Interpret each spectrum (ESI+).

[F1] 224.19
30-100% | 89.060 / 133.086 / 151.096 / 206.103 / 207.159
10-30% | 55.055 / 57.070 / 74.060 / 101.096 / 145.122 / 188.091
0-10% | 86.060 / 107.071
No annotation. Elutes at 11.7 min.

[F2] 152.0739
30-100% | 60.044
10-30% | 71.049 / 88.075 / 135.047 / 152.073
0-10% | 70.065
Small ions: 60.044 C2H6NO+. Elutes at 11.7 min.

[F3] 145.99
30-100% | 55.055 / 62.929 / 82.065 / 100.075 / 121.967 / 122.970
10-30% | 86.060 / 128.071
Reads as inorganic or metal-containing ion. This scan alone may not settle the call. Confidence 0.78. Elutes at 11.7 min.

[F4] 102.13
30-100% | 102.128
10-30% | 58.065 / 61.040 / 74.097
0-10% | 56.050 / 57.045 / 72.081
Small ions: 72.081 C4H10N+. Elutes at 11.7 min.

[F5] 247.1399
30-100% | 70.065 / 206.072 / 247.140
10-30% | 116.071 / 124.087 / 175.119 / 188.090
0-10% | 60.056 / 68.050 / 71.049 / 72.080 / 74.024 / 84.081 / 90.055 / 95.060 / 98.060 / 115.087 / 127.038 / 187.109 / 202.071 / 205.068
Small ions: 124.087 C6H10N3+, 116.071 C5H10NO2+, 115.087 C5H11N2O+, 98.060 C5H8NO+, 95.060 C5H7N2+, 90.055 C3H8NO2+, 84.081 C5H10N+, 74.024 C2H4NO2+, 72.080 C4H10N+, 71.049 C4H7O+, 70.065 C4H8N+. Elutes at 11.8 min.

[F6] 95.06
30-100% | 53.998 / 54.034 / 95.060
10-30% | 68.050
Small ions: 68.050 C4H6N+, 54.034 C3H4N+. Elutes at 11.8 min.

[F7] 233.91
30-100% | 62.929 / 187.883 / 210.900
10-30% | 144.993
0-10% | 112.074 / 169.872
Reads as inorganic or metal-containing ion. Confidence 0.80. Elutes at 11.8 min.

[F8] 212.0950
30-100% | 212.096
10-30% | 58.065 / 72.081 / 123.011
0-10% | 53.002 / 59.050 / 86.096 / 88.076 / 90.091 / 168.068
Small ions: 90.091 C4H12NO+, 88.076 C4H10NO+, 72.081 C4H10N+, 59.050 C3H7O+, 58.065 C3H8N+. Elutes at 11.9 min.

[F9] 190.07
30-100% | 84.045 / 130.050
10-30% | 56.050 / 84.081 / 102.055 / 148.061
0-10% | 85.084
Small ions: 130.050 C5H8NO3+, 102.055 C4H8NO2+, 84.081 C5H10N+, 84.045 C4H6NO+, 56.050 C3H6N+. Elutes at 11.9 min.

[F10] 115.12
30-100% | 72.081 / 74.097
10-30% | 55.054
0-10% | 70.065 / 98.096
Unassigned. Elutes at 11.9 min.

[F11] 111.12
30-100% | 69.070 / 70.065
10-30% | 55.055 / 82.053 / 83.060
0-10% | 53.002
Unknown. Elutes at 11.9 min.

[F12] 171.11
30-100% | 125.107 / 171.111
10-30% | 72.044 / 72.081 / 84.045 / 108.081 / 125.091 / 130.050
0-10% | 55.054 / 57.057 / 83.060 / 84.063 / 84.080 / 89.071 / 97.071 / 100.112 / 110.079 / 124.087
Small ions: 124.087 C6H10N3+, 89.071 C3H9N2O+, 72.081 C4H10N+. Elutes at 11.9 min.

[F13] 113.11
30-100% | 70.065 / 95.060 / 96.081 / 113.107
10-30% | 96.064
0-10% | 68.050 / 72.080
No annotation. Elutes at 11.9 min.

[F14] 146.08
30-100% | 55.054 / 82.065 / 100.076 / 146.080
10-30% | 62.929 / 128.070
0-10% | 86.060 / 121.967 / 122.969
Small ions: 100.076 C5H10NO+, 86.060 C4H8NO+, 82.065 C5H8N+, 55.054 C4H7+. Elutes at 11.9 min.

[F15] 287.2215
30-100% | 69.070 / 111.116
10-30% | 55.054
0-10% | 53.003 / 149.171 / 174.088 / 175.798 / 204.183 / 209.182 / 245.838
Small ions: 111.116 C8H15+, 69.070 C5H9+, 55.054 C4H7+. Elutes at 11.9 min.

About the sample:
Organism or sample type: Homo sapiens
MS platform: Q Exactive
Preparation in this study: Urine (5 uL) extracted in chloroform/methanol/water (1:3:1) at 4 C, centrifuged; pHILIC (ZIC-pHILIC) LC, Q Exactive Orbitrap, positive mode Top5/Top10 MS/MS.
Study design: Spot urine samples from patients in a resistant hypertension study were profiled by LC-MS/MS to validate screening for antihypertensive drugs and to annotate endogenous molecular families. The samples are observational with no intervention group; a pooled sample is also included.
Clinical group: resistant hypertension patients
Extract: chloroform/methanol/water (1:3:1)
Material: urine
Method: pHILIC, Q Exactive, positive mode MS/MS
Smoking: NonSmoker
Title: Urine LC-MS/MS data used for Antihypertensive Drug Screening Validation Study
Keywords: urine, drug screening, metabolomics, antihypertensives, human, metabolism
